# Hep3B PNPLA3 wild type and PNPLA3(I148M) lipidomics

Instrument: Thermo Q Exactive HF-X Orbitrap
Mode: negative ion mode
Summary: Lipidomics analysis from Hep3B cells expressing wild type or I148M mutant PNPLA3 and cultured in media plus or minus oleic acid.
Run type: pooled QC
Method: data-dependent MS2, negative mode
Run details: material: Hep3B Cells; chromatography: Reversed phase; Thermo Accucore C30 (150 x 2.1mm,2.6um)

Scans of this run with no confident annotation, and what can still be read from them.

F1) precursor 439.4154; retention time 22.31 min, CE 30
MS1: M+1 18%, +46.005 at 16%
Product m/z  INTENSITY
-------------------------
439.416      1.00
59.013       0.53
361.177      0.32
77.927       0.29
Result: Tentative composition C28H55O3-. This scan alone may not settle the call.

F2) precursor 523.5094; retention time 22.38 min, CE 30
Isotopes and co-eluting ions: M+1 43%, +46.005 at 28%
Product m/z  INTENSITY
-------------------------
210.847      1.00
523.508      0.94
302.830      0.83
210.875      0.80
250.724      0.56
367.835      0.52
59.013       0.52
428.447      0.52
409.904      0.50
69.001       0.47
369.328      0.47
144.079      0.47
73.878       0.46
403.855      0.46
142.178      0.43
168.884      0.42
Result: Reads as inorganic or metal-containing ion. (p = 0.65)

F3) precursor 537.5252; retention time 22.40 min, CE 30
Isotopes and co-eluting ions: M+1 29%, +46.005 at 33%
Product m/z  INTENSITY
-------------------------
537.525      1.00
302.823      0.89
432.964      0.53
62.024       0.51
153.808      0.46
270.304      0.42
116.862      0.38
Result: Reads as inorganic or metal-containing ion. (p = 0.65)
